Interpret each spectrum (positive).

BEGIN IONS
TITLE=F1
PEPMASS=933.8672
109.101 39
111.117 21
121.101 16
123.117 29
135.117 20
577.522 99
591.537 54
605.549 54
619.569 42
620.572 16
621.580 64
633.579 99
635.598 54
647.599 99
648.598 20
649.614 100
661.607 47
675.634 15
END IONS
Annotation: The ion is C59H114NO6+. What was isolated is the M+1 isotope of that ion. The spectrum may be mixed. tR 21.7 min. Collision energy 30.

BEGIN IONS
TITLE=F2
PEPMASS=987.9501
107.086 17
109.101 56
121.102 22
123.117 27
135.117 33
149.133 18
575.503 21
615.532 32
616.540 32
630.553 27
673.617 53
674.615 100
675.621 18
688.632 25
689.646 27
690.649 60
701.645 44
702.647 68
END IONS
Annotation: By mass alone: 135.117 C10H15+, 109.101 C8H13+, 107.086 C8H11+. No confident formula. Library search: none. The spectrum may be mixed. tR 21.7 min. Collision energy 30.

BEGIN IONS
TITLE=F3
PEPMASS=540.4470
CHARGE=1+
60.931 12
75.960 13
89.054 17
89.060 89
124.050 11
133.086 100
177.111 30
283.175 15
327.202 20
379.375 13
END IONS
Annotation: [M+NH4]+ of C28H58O8; a weak lead is CCCCCCCCCCCCCCOCCOCCOCCOCCOCCOCCOCCO or something close to it. Likely class: Organooxygen compounds. Estimated probability 0.57. tR 21.8 min. Collision energy 30.
Structure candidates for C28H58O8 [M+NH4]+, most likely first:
CCCCCCCCCCCCCCOCCOCCOCCOCCOCCOCCOCCO 57%
other 43%
Assigned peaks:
m/z 283.175 C12H27O7+
m/z 327.202 C14H31O8+

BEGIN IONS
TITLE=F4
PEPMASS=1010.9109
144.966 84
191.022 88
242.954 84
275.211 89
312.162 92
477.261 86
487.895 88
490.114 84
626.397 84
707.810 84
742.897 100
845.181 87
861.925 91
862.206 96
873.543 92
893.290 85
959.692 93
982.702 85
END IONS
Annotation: Best ion formula, uncertain: C63H121NNaO6+. This ion alone may not settle the call. Much of the strong signal is not assigned to this ion. tR 21.7 min. Collision energy 30.

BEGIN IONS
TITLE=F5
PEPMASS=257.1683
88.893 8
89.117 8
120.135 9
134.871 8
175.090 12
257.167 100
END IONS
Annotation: The ion is C13H25N2OS+. This scan alone may not settle the call. tR 21.8 min. Collision energy 30.

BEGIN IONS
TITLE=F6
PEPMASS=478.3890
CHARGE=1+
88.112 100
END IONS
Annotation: The ion is C29H52NO4+. Likely class: Steroids and steroid derivatives. This scan alone may not settle the call. Estimated probability 0.90. tR 21.7 min. Collision energy 30.
Assigned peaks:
m/z 88.112 C5H14N+

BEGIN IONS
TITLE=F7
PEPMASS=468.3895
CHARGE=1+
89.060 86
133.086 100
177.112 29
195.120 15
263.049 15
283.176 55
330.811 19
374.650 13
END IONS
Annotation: C24H54NO7+; most likely C24H50O7 as [M+NH4]+. No structure assigned. Likely class: Organooxygen compounds. Estimated probability 0.82. tR 21.8 min. Collision energy 30.
Structure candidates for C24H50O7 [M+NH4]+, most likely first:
Hexaethylene glycol monododecyl ether, CCCCCCCCCCCCOCCOCCOCCOCCOCCOCCO 38%
CCCCCCCCCCC(C)OCCOCCOCCOCCOCCOCCO (in silico) 5%
other 57%

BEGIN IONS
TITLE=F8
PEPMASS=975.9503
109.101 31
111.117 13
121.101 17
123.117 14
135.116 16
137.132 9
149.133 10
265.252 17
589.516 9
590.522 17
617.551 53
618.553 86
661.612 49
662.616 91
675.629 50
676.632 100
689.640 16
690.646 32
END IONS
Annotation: By mass alone: 149.133 C11H17+, 137.132 C10H17+, 135.116 C10H15+, 123.117 C9H15+, 121.101 C9H13+, 111.117 C8H15+, 109.101 C8H13+. No confident formula. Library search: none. The spectrum may be mixed. tR 21.8 min. Collision energy 30.

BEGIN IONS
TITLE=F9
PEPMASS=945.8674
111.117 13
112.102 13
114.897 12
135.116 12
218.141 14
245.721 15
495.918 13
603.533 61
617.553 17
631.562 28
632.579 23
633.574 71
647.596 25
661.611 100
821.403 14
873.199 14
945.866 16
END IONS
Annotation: The ion is C60H114NO6+. What was isolated is the M+1 isotope of that ion. The spectrum may be mixed. tR 21.7 min. Collision energy 30.

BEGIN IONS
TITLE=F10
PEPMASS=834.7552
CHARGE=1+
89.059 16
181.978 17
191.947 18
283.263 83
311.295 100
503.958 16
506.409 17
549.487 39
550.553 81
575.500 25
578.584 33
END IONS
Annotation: The ion is C52H100NO6+. The spectrum may be mixed. tR 21.8 min. Collision energy 30.

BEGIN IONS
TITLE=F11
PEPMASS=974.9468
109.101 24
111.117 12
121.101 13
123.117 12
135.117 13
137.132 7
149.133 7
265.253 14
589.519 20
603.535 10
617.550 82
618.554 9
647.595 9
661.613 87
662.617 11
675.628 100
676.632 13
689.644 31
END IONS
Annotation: By mass alone: 137.132 C10H17+, 135.117 C10H15+, 123.117 C9H15+, 121.101 C9H13+, 111.117 C8H15+, 109.101 C8H13+. No confident formula. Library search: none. The spectrum may be mixed. tR 21.8 min. Collision energy 30.

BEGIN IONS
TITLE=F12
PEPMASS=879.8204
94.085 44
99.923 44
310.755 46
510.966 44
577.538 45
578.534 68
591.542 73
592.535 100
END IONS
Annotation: The ion is C55H108NO6+. What was isolated is the M+1 isotope of that ion. The spectrum may be mixed. tR 21.8 min. Collision energy 30.

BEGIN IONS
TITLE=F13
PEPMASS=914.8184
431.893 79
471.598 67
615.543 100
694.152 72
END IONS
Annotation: The ion is C58H108NO6+. This scan alone may not settle the call. Much of the strong signal is not assigned to this ion. tR 21.8 min. Collision energy 30.

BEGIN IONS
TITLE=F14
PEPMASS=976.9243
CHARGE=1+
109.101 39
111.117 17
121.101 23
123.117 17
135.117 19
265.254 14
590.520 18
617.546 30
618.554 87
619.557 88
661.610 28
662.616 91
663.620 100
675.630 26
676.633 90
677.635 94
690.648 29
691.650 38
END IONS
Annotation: The ion is C62H122NO6+. tR 21.8 min. Collision energy 30.

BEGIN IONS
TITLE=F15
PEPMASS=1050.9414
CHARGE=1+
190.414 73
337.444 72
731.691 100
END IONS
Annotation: Best ion formula, uncertain: C68H124NO6+. This scan alone may not settle the call. Much of the strong signal is not assigned to this ion. tR 21.7 min. Collision energy 30.

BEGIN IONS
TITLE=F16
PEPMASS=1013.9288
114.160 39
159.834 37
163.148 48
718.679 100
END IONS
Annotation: Best ion formula, uncertain: C65H122NO6+. What was isolated is the M+1 isotope of that ion. tR 21.7 min. Collision energy 30.

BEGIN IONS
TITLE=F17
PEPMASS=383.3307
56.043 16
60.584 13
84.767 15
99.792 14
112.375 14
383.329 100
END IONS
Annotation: Best ion formula, uncertain: C27H43O+. This scan alone may not settle the call. tR 21.7 min. Collision energy 30.

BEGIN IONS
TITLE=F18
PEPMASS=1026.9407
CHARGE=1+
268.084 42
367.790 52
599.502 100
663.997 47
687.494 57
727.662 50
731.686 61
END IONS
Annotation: Best ion formula, uncertain: C66H124NO6+. This scan alone may not settle the call. tR 21.7 min. Collision energy 30.

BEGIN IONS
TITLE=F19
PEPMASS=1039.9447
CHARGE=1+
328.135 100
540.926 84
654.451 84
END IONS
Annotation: Best ion formula, uncertain: C67H124NO6+. What was isolated is the M+1 isotope of that ion. tR 21.8 min. Collision energy 30.

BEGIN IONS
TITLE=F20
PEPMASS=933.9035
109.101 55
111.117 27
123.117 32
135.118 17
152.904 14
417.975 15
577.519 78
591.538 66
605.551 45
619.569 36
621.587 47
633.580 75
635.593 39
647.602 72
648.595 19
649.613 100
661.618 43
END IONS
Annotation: By mass alone: 123.117 C9H15+, 111.117 C8H15+, 109.101 C8H13+. No confident formula. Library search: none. tR 21.7 min. Collision energy 30.

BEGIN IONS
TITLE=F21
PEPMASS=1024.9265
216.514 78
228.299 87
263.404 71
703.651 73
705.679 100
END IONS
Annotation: The ion is C66H122NO6+. This scan alone may not settle the call. Much of the strong signal is not assigned to this ion. tR 21.7 min. Collision energy 30.

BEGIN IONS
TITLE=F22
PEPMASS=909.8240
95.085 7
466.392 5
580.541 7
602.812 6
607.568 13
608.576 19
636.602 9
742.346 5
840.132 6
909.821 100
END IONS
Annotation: The ion is C58H110NaO5+. This ion alone may not settle the call. The spectrum may be mixed. tR 21.8 min. Collision energy 30.

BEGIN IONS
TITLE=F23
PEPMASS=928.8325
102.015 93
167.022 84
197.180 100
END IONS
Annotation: Best ion formula, uncertain: C59H110NO6+. This scan alone may not settle the call. tR 21.8 min. Collision energy 30.

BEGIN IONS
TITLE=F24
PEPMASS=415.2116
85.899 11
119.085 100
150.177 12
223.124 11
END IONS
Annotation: Best ion formula, uncertain: C24H31O6+. This scan alone may not settle the call. Estimated probability 0.88. tR 21.7 min. Collision energy 30.
Structure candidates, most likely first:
Schizandrin, COc1cc2c(c(OC)c1OC)-c1c(cc(OC)c(OC)c1OC)CC(C)(O)C(C)C2 as [M+H-H2O]+ 21%
Dimethyldibenzylidene sorbitol, Cc1ccc(C2OC3COC(c4ccc(C)c(C)c4)OC3C(C(O)CO)O2)cc1C as [M+H]+ 4%
other 75%
Assigned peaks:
m/z 119.085 C9H11+

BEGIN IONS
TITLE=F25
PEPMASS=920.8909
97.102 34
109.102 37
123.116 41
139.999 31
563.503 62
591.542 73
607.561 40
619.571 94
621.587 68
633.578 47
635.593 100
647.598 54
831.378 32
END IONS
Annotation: Best ion formula, uncertain: C59H116NO5+. What was isolated is the M+2 isotope of that ion. The spectrum may be mixed. tR 21.7 min. Collision energy 30.

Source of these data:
Organism or sample type: Caenorhabditis elegans
Instrument: Thermo Orbitrap ID-X Tribrid
Material: whole worms (day 1 adults)
Time: day 1 adult
Genotype: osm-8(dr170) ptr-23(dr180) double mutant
Method: positive mode lipidomics, C18
Medium: NGM plates with OP50, 51 mM NaCl
This injection: sample source: C.Elegans tissue
Project: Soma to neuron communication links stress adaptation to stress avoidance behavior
